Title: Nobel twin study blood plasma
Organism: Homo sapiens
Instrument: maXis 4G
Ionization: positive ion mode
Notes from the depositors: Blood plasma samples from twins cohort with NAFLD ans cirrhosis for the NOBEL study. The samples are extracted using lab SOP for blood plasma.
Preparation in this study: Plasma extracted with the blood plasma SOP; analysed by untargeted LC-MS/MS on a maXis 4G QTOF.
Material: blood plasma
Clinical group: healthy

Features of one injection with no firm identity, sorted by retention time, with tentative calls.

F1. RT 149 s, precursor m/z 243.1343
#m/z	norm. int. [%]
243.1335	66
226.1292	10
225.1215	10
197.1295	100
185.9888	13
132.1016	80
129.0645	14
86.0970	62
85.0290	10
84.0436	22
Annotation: C11H19N2O4+; most likely C11H18N2O4 as [M+H]+. No structure assigned. Confidence 0.94.
Fragment ions: m/z 84.0436 C4H6NO+ (C7H13NO3 lost); m/z 85.0290 C4H5O2+ (C7H14N2O2 lost); m/z 86.0970 C5H12N+ (C6H7NO4 lost); m/z 132.1016 C6H14NO2+ (C5H5NO2 lost); m/z 243.1335 precursor
Ranked candidates for C11H18N2O4 [M+H]+: Pyroglutamylleucine, CC(C)CC(NC(=O)C1CCC(=O)N1)C(=O)O (0.22); PyroglutamylIsoleucine, CCC(C)C(NC(=O)C1CCC(=O)N1)C(=O)O (0.05); something else (0.73)

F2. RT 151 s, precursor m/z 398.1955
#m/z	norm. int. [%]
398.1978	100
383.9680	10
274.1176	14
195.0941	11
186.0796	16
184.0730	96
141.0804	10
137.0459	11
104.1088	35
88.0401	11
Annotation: By mass alone: 137.0459 C5H5N4O+.

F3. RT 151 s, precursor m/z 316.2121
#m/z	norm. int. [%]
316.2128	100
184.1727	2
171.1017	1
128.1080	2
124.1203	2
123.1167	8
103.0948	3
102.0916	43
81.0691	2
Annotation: C16H30NO5+; most likely C16H29NO5 as [M+H]+. No structure assigned. Likely class: Fatty Acyls. Confidence 0.90.
Fragment ions: m/z 81.0691 C6H9+; m/z 102.0916 C5H12NO+; m/z 123.1167 C9H15+ (C7H15NO5 lost); m/z 316.2128 precursor
Ranked candidates for C16H29NO5 [M+H]+: COC(=O)CCC(=O)OCCN1C(C)(C)CC(O)CC1(C)C (0.09); CC1(C)CC(OC(=O)CCCC(=O)O)CC(C)(C)N1CCO (in silico) (0.03); COC(=O)CCC(=O)OC1CC(C)(C)N(CCO)C(C)(C)C1 (in silico) (0.03); something else (0.85)

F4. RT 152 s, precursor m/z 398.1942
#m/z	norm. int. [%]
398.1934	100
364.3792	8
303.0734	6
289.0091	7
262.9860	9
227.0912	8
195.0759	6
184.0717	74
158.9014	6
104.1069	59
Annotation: Tentative composition C16H33NO8P+.

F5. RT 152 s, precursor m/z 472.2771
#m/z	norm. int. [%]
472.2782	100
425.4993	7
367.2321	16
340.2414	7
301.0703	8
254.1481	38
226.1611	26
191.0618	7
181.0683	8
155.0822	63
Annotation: C21H38N5O7+; most likely C21H37N5O7 as [M+H]+. No structure assigned. This scan alone may not settle the call. Confidence 0.92.
Fragment ions: m/z 155.0822 C7H11N2O2+; m/z 472.2782 precursor
Ranked candidates for C21H37N5O7 [M+H]+: CCC(C)C(NC(=O)C(NC(=O)CNC(=O)C1CCCN1)C(C)C)C(=O)NC(CO)C(=O)O (in silico) (0.09); CC(C)CC(NC(=O)C(NC(=O)CNC(=O)C1CCCN1)C(C)C)C(=O)NC(CO)C(=O)O (in silico) (0.04); something else (0.87)

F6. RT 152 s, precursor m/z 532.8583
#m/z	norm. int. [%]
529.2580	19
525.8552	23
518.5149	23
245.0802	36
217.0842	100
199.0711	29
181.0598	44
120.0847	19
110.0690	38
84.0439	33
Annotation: By mass alone: 84.0439 C4H6NO+. Commonly read as 84.0439 (glutamate or glutamine fragment), though other structures fit.

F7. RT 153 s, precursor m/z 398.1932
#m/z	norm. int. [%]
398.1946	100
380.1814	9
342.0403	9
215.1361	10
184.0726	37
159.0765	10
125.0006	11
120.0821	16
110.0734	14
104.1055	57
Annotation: Mass differences fit H2O to 380.1814. By mass alone: 159.0765 C6H11N2O3+.

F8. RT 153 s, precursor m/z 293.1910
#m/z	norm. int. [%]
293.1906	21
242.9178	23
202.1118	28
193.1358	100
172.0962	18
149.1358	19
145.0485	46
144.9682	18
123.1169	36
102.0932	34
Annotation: By mass alone: 123.1169 C9H15+.

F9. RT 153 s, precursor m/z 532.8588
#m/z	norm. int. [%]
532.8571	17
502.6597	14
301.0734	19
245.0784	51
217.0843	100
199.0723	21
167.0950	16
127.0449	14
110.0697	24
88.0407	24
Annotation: Not annotated.

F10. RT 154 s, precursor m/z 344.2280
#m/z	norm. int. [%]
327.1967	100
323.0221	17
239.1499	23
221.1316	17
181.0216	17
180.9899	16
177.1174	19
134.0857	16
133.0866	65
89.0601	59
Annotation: Tentative composition C14H34NO8+.

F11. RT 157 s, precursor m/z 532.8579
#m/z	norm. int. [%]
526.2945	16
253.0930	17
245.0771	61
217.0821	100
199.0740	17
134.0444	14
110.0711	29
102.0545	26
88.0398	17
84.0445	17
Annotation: By mass alone: 110.0711 C5H8N3+, 102.0545 C4H8NO2+, 88.0398 C3H6NO2+, 84.0445 C4H6NO+. Commonly read as 110.0711 (histidine immonium), 84.0445 (glutamate or glutamine fragment), though other structures fit.

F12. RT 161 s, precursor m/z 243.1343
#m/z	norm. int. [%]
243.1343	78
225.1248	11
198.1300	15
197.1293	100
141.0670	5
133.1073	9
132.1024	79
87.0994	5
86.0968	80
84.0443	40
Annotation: C11H19N2O4+; most likely C11H18N2O4 as [M+H]+. No structure assigned. Likely class: Carboxylic acids and derivatives. Confidence 0.80.
Fragment ions: m/z 84.0443 C4H6NO+ (C7H13NO3 lost); m/z 86.0968 C5H12N+ (C6H7NO4 lost); m/z 132.1024 C6H14NO2+ (C5H5NO2 lost); m/z 197.1293 C10H17N2O2+ (CH2O2 lost); m/z 243.1343 precursor
Ranked candidates for C11H18N2O4 [M+H]+: 3-(5-butan-2-yl-3,6-dioxopiperazin-2-yl)propanoic acid, CCC(C)C1NC(=O)C(CCC(=O)O)NC1=O (0.05); PyroglutamylIsoleucine, CCC(C)C(NC(=O)C1CCC(=O)N1)C(=O)O (0.05); Pyroglutamylleucine, CC(C)CC(NC(=O)C1CCC(=O)N1)C(=O)O (0.05); something else (0.85)

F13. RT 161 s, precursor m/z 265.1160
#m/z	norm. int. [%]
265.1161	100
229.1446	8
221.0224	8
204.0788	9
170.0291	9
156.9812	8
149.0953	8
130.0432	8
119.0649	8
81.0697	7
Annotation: The ion is C11H18N2NaO4+. Another ion of the same compound would help confirm this.

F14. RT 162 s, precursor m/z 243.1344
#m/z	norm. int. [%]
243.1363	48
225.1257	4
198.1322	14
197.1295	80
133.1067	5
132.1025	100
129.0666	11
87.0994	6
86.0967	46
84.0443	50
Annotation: C11H19N2O4+; most likely C11H18N2O4 as [M+H]+. No structure assigned. Likely class: Carboxylic acids and derivatives. This scan alone may not settle the call. Confidence 0.72.
Fragment ions: m/z 84.0443 C4H6NO+ (C7H13NO3 lost); m/z 86.0967 C5H12N+ (C6H7NO4 lost); m/z 129.0666 C5H9N2O2+ (C6H10O2 lost); m/z 132.1025 C6H14NO2+ (C5H5NO2 lost); m/z 243.1363 precursor

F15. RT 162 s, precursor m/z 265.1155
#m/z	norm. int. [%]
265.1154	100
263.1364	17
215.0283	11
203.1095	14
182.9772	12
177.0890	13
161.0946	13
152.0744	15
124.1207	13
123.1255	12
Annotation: The ion is C11H18N2NaO4+. Another ion of the same compound would help confirm this.

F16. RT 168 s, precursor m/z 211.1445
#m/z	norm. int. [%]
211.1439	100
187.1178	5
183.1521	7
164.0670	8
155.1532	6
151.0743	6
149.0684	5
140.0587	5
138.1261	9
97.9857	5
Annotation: Tentative composition C11H19N2O2+.

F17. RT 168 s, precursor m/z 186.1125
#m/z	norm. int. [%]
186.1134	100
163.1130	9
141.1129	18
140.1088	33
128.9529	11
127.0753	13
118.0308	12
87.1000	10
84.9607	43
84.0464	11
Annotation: C9H16NO3+; most likely C9H15NO3 as [M+H]+. No structure assigned.

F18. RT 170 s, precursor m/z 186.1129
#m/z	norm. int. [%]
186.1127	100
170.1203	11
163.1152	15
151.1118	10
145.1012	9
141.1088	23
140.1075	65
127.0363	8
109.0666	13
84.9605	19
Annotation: The ion is C9H16NO3+.

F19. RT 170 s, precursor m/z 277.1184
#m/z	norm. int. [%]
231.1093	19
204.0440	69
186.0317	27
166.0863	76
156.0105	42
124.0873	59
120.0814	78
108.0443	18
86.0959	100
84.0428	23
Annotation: C14H17N2O4+; most likely C14H16N2O4 as [M+H]+. No structure assigned. Likely class: Carboxylic acids and derivatives. Confidence 0.76.
Fragment ions: m/z 86.0959 C5H12N+ (C9H5NO4 lost); m/z 108.0443 C6H6NO+ (C8H11NO3 lost); m/z 120.0814 C8H10N+ (C6H7NO4 lost); m/z 166.0863 C9H12NO2+ (C5H5NO2 lost); m/z 186.0317 C11H6O3+•

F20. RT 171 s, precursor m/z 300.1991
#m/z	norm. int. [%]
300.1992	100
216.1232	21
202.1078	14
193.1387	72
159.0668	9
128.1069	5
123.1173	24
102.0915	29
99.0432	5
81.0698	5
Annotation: By mass alone: 128.1069 C7H14NO+, 123.1173 C9H15+, 102.0915 C5H12NO+, 81.0698 C6H9+.

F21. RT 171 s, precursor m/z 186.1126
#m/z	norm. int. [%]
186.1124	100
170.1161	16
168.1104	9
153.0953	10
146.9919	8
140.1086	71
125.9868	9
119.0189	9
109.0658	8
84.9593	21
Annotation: Tentative composition C9H16NO3+.

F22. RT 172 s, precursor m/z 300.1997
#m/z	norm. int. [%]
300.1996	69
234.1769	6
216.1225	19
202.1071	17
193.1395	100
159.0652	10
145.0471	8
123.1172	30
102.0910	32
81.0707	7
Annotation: By mass alone: 123.1172 C9H15+, 102.0910 C5H12NO+.

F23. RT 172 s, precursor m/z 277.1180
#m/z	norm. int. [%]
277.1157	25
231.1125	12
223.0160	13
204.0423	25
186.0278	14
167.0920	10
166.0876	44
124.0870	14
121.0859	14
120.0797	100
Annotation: The ion is C14H17N2O4+. This scan alone may not settle the call.

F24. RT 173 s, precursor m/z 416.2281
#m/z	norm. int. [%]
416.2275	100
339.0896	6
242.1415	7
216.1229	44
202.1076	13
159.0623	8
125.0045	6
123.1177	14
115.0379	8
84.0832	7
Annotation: Unassigned.

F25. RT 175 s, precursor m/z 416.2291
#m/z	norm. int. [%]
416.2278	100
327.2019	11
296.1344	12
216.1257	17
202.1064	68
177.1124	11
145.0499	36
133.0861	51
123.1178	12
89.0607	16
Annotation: By mass alone: 145.0499 C6H9O4+, 133.0861 C6H13O3+. Commonly read as 133.0861 (polyethylene glycol unit), though other structures fit.

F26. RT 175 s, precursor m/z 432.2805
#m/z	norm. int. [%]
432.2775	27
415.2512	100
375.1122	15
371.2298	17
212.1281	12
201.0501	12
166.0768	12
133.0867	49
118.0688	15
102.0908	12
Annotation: The ion is C18H42NO10+. This scan alone may not settle the call.

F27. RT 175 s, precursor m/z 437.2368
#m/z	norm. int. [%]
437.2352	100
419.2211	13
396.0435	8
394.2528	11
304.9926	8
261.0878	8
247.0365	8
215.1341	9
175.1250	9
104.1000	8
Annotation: The ion is C18H38NaO10+. Another ion of the same compound would help confirm this.

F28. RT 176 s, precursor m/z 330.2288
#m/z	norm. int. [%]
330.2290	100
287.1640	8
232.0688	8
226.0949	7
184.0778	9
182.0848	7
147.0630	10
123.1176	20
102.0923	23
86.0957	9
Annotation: Tentative composition C17H32NO5+. This scan alone may not settle the call.

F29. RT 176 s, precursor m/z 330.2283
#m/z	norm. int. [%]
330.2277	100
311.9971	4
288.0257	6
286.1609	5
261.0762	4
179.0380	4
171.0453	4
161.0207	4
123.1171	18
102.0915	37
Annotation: The ion is C17H32NO5+. This scan alone may not settle the call. Confidence 0.94.
Fragment ions: m/z 102.0915 C5H12NO+; m/z 123.1171 C9H15+; m/z 330.2277 precursor
Ranked candidates for C17H28O5 [M+NH4]+: Arteether, CCOC1OC2OC3(C)CCC4C(C)CCC(C1C)C24OO3 (0.06); CC=C1CC(CO)(COC(=O)CC(C(C)C)C(C)C)OC1=O (0.04); something else (0.90)

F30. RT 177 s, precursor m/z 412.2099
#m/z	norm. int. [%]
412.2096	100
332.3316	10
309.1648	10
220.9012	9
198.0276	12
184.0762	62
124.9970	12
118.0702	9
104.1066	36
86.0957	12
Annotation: C17H35NO8P+; most likely C17H34NO8P as [M+H]+. No structure assigned.
